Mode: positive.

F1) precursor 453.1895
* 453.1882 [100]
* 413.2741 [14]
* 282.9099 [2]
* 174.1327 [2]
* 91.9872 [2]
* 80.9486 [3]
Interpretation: Composition C24H30NaO7+; not identified further. Another ion of the same compound would help confirm this. RT = 4.6 min

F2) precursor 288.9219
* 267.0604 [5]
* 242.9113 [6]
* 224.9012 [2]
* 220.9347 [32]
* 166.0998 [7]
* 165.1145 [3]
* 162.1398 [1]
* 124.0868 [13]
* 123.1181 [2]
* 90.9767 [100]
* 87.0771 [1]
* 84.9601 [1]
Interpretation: Likely inorganic or metal-containing ion. RT = 4.6 min

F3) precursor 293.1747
* 293.1784 [33] = precursor
* 238.1187 [17]
* 237.1119 [100] = C13H17O4+
* 219.1037 [9]
* 210.1224 [6]
* 209.1204 [39]
* 204.9352 [4]
* 195.1034 [5]
* 181.0495 [44] = C9H9O4+
* 163.0399 [6] = C9H7O3+
* 158.9654 [9]
* 153.0564 [7]
* 123.1185 [4]
* 111.0451 [6] = C6H7O2+
* 106.0207 [4]
* 90.9767 [40]
* 84.9604 [5]
* 83.0700 [3]
* 80.9485 [9]
Interpretation: Tentative composition C17H25O4+. RT = 4.6 min

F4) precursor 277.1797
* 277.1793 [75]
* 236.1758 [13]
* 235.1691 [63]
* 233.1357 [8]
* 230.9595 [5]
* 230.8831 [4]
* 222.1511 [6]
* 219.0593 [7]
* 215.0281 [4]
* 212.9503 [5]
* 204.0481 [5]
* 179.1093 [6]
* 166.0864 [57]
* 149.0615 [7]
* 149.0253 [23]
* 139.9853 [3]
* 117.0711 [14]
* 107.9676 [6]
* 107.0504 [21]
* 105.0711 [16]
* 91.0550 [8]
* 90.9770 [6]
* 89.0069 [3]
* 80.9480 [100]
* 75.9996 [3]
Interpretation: Composition C17H25O3+; not identified further. This scan alone may not settle the call. RT = 4.6 min

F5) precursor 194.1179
* 194.1176 [100] = precursor
* 178.0499 [6]
* 172.9778 [1]
* 154.9903 [1]
* 150.0551 [3] = C8H8NO2+
* 149.9616 [1]
* 136.0475 [5]
* 135.0441 [54] = C8H7O2+
* 131.9743 [8]
* 131.9516 [1]
* 125.9643 [1]
* 113.9637 [13]
* 111.9685 [1]
* 109.9587 [1]
* 107.0492 [4] = C7H7O+
* 89.0599 [1]
Interpretation: Tentative composition C11H16NO2+. RT = 4.7 min

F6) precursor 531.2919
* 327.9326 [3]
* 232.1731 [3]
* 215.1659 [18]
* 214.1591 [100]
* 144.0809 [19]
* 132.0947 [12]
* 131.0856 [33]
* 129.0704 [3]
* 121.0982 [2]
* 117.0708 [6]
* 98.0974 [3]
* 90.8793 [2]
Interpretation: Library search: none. Formula: undetermined. RT = 4.7 min

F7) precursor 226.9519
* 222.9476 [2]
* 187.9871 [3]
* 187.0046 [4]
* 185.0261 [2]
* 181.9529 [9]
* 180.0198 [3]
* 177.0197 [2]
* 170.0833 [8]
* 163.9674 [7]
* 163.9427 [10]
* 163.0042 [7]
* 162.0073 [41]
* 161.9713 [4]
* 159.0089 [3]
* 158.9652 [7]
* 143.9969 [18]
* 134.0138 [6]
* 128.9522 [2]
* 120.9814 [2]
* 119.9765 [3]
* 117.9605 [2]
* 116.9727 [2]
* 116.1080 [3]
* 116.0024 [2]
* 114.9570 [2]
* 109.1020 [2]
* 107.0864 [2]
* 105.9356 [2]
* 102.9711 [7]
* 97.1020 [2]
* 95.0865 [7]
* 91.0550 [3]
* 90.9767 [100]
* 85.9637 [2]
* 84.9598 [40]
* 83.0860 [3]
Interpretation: Probably not a sample metabolite as such: salt cluster ion, C3HO4F3Na3+. RT = 4.7 min

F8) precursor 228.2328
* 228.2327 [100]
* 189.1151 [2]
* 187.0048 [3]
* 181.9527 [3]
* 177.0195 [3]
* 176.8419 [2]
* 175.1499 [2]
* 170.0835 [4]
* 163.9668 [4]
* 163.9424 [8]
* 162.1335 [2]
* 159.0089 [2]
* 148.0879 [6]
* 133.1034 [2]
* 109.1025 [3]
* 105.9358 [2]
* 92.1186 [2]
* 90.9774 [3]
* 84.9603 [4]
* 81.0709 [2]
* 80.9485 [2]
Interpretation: Tentative composition C14H30NO+. This scan alone may not settle the call. RT = 4.7 min

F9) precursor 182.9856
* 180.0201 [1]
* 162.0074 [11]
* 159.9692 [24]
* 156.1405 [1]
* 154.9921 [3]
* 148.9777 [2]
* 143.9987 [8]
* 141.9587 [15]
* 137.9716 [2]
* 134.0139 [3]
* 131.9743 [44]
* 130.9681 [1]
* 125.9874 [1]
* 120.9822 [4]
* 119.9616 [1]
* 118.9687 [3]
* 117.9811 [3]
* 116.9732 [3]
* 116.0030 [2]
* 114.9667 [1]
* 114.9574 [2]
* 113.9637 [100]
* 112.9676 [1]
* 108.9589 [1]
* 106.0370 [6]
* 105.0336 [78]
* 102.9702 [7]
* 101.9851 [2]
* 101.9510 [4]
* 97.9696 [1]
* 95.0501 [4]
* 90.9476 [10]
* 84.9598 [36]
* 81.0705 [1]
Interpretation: Likely inorganic or metal-containing ion. RT = 4.8 min

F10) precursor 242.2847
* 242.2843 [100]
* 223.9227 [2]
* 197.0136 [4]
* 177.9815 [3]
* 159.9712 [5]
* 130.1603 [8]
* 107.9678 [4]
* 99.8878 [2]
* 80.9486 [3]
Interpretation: Tentative composition C16H36N+. This scan alone may not settle the call. RT = 4.8 min

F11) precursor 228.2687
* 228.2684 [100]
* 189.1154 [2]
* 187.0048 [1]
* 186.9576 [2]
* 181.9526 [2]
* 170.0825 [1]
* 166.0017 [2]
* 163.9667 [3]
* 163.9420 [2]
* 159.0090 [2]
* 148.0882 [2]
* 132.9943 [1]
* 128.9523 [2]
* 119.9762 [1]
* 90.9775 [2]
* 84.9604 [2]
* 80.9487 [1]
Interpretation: Tentative composition C15H34N+. This scan alone may not settle the call. RT = 4.8 min

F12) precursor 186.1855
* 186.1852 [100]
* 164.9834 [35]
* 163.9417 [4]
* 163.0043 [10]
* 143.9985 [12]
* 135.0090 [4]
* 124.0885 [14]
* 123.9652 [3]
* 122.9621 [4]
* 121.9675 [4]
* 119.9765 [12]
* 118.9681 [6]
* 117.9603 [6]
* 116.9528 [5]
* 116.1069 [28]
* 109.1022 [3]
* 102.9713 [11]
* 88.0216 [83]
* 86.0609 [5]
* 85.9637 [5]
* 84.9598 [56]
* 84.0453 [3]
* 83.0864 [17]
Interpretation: Composition C11H24NO+; not identified further. This scan alone may not settle the call. Some main peaks are unassigned, so the spectrum may be mixed. RT = 4.8 min

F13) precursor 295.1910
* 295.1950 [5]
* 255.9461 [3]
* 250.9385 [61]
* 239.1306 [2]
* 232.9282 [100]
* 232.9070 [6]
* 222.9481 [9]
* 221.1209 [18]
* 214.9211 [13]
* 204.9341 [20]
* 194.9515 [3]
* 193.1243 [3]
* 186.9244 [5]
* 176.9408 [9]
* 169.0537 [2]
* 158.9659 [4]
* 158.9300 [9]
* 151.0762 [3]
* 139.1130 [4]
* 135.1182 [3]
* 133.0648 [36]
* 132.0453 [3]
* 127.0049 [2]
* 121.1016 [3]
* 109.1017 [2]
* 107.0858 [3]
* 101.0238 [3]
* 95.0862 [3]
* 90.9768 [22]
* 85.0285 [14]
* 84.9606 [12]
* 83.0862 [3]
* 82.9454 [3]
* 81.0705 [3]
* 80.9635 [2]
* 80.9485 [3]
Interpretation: Tentative composition C17H27O4+. The call may need more than this one scan. Some main peaks are unassigned, so the spectrum may be mixed. RT = 4.8 min

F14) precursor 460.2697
* 416.2148 [2]
* 415.2114 [5] = C24H31O6+
* 281.1380 [3]
* 147.0652 [2]
* 136.0837 [2]
* 135.0804 [24] = C9H11O+
* 133.0647 [2]
* 129.0546 [3]
* 120.0888 [11]
* 119.0855 [100] = C9H11+
* 111.0441 [1]
* 107.0855 [5] = C8H11+
* 91.0542 [1]
* 83.0493 [1]
Interpretation: Likely formula C26H34O6 ([M+NH4]+, ion C26H38NO6+). This scan alone may not settle the call. RT = 4.8 min

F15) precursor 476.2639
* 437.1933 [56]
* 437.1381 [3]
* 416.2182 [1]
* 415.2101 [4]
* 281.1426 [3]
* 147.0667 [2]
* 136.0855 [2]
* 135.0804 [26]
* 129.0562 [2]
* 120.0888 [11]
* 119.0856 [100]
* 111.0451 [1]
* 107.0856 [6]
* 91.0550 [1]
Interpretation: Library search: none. Formula: undetermined. RT = 4.8 min

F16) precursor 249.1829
* 249.1825 [100] = precursor
* 191.0714 [6]
* 170.0584 [16]
* 143.9975 [6]
* 135.0824 [19]
* 130.0261 [4]
* 125.0919 [20]
* 124.0884 [24]
* 107.1094 [4]
* 98.9849 [4]
* 95.0860 [4] = C7H11+
* 87.0446 [7] = C4H7O2+
* 87.0194 [7]
* 84.9606 [7]
* 81.0700 [61] = C6H9+
* 80.9487 [17]
* 79.0551 [30] = C6H7+
Interpretation: Likely formula C14H26O2 ([M+Na]+, ion C14H26NaO2+). Another ion of the same compound would help confirm this. RT = 4.9 min

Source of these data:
Organism or sample type: Zea mays
Mass spectrometer: Q-Exactive
Preparation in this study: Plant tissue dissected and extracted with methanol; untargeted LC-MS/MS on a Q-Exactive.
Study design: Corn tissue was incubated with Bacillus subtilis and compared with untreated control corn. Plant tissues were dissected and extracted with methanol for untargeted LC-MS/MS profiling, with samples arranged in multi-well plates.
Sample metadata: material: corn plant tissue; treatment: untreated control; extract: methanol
Dataset: Corn-Bacillus Interaction V
